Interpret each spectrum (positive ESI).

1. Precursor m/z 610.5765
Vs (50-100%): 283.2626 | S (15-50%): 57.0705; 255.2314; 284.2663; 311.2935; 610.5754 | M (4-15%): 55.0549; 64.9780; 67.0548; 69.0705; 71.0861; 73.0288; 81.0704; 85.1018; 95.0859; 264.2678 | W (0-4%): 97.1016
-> The ion is C38H76NO4+. It comes off at 4.2 min.
Possible structures for C38H76NO4 [M]+ (probability): bis(2-hexadecanoyloxyethyl)-dimethylazanium, CCCCCCCCCCCCCCCC(=O)OCC[N+](C)(C)CCOC(=O)CCCCCCCCCCCCCCC, p=30%; something else, p=70%

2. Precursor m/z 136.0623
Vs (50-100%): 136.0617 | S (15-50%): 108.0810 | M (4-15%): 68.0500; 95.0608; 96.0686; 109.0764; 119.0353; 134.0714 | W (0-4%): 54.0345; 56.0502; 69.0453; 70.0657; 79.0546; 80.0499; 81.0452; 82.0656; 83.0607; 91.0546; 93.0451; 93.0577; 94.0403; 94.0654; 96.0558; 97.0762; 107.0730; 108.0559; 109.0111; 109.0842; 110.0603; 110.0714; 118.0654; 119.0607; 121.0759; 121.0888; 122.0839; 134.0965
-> Peaks explained: 119.0353 C5H3N4+, 96.0558 C4H6N3+, 94.0403 C4H4N3+, 81.0452 C4H5N2+, 69.0453 C3H5N2+, 54.0345 C3H4N+. The ion is C5H6N5+. It comes off at 4.3 min.

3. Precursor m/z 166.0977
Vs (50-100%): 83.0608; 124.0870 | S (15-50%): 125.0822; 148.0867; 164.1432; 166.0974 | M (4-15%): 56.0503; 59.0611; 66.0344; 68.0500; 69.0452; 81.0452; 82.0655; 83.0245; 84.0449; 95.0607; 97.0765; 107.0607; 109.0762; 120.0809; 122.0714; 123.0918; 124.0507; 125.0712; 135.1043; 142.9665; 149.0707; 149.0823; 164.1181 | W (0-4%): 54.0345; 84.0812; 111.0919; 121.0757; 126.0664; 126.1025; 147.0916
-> Fragments: 124.0870 C6H10N3+, 83.0608 C4H7N2+. C8H12N3O+; most likely C8H11N3O as [M+H]+. No structure assigned. It comes off at 4.3 min.
Possible structures for C8H11N3O [M+H]+ (probability): N-(2,5-dimethylpyrimidin-4-yl)acetamide, CC(=O)Nc1nc(C)ncc1C (in silico), p=9%; CC(=O)Nc1cnc(C)nc1C (in silico), p=4%; CC(=O)Nc1nc(C)cnc1C (in silico), p=4%; something else, p=83%

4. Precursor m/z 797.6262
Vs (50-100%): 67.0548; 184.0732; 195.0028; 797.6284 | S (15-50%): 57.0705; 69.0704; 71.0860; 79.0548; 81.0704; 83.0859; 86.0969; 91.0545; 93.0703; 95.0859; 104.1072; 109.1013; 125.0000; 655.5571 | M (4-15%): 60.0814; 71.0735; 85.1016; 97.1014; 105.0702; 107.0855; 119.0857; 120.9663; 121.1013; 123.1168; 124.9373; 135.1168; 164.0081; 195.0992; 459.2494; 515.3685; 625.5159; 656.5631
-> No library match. Formula: undetermined. Small ions: 109.1013 C8H13+, 95.0859 C7H11+, 93.0703 C7H9+, 86.0969 C5H12N+, 81.0704 C6H9+, 69.0704 C5H9+, 67.0548 C5H7+, 57.0705 C4H9+. It comes off at 4.2 min.

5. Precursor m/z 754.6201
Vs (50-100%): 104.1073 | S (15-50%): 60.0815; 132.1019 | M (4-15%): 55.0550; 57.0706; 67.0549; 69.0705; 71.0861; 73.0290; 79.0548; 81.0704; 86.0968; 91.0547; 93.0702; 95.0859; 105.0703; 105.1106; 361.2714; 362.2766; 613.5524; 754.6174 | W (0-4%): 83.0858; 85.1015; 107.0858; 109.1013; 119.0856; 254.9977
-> Tentative composition C44H84NO8+. It comes off at 4.3 min.

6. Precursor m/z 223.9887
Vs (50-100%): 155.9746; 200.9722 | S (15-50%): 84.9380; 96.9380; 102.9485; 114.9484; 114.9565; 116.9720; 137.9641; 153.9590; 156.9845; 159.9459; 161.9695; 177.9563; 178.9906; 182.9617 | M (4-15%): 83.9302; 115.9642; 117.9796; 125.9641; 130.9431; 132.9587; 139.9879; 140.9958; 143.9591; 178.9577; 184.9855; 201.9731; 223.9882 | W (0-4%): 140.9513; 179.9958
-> Reads as inorganic or metal-containing ion. It comes off at 4.3 min.

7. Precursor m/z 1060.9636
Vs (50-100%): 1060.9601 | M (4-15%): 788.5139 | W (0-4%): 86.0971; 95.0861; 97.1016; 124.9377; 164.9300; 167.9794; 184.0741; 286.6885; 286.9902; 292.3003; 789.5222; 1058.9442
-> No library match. Formula: undetermined. Small ions: 97.1016 C7H13+, 95.0861 C7H11+, 86.0971 C5H12N+. It comes off at 4.2 min.

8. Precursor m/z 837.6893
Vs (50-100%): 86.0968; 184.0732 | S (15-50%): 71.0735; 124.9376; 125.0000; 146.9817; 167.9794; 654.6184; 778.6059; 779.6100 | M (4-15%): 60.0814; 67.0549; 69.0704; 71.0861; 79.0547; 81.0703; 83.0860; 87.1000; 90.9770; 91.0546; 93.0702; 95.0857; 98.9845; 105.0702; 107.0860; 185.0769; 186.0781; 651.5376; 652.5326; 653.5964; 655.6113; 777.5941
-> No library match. Formula: undetermined. Small ions: 95.0857 C7H11+, 93.0702 C7H9+, 91.0546 C7H7+, 86.0968 C5H12N+, 81.0703 C6H9+, 79.0547 C6H7+, 71.0861 C5H11+, 67.0549 C5H7+. It comes off at 4.3 min.

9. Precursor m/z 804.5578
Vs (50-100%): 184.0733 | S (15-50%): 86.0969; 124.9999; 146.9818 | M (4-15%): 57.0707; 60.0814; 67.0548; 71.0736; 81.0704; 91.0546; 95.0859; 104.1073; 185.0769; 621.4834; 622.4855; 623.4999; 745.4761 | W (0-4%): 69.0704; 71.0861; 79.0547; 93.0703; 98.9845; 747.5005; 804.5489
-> Tentatively the lipid PC 38:7 (C46H78NO8P, [M+H]+). A better scan would help confirm this. It comes off at 4.3 min.

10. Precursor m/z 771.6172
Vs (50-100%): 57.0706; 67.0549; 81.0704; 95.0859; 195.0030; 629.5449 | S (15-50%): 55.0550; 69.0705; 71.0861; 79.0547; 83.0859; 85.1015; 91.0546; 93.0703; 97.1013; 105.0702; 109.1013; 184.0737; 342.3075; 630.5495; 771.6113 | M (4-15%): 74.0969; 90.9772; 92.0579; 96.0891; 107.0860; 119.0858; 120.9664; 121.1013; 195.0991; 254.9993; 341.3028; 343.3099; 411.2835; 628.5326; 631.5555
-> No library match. Formula: undetermined. Small ions: 109.1013 C8H13+, 95.0859 C7H11+, 93.0703 C7H9+, 81.0704 C6H9+, 79.0547 C6H7+, 71.0861 C5H11+, 69.0705 C5H9+, 67.0549 C5H7+. It comes off at 4.3 min.

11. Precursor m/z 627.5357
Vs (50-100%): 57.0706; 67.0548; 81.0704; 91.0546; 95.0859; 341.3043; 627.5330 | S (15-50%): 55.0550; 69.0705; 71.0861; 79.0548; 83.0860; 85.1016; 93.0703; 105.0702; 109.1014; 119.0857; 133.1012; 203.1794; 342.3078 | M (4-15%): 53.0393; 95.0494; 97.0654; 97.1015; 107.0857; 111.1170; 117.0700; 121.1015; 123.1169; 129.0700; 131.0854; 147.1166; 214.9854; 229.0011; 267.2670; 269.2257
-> Tentative composition C41H71O4+. It comes off at 4.3 min.

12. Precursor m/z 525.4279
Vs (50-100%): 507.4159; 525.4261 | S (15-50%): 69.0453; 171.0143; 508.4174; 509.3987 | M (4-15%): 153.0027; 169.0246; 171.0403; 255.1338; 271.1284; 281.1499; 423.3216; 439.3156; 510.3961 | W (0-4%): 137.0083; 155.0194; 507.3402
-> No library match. Formula: undetermined. Small ions: 171.0403 C6H7N2O4+, 169.0246 C6H5N2O4+, 69.0453 C3H5N2+. It comes off at 4.3 min.

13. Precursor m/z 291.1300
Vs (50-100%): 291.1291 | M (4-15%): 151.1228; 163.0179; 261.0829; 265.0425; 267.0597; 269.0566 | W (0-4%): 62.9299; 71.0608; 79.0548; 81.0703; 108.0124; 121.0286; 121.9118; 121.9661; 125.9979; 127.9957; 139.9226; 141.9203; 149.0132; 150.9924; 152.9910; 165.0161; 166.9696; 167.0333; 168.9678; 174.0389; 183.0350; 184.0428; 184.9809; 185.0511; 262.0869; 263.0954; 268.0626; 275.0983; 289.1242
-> Assigned ions: 275.0983 C19H16P+, 261.0829 C18H14P+, 185.0511 C12H10P+. The ion is C20H20P+. It comes off at 4.3 min.

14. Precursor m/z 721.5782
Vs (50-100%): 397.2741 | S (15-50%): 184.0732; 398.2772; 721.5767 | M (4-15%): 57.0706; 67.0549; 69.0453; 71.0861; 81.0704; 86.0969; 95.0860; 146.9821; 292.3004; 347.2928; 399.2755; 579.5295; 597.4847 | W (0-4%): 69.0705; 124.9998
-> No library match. Formula: undetermined. Small ions: 86.0969 C5H12N+, 81.0704 C6H9+, 67.0549 C5H7+. It comes off at 4.3 min.

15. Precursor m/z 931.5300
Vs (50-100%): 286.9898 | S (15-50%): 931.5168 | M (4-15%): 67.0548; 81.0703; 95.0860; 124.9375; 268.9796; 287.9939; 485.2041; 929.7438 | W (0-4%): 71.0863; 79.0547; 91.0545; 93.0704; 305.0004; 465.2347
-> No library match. Formula: undetermined. Small ions: 95.0860 C7H11+, 81.0703 C6H9+, 67.0548 C5H7+. It comes off at 4.3 min.

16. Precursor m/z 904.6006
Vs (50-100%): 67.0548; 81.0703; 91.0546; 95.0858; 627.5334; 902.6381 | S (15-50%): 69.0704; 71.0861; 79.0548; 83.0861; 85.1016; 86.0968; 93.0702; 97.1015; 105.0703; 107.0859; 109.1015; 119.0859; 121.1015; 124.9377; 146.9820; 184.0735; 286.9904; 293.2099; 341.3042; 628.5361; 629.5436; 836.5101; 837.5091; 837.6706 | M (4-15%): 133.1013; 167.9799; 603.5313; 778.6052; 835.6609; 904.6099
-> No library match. Formula: undetermined. Small ions: 95.0858 C7H11+, 93.0702 C7H9+, 91.0546 C7H7+, 81.0703 C6H9+, 79.0548 C6H7+, 71.0861 C5H11+, 69.0704 C5H9+, 67.0548 C5H7+. It comes off at 4.3 min.

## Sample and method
MS platform: Q Exactive Plus
Method: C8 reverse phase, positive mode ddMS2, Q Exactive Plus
Run type: standard
Study: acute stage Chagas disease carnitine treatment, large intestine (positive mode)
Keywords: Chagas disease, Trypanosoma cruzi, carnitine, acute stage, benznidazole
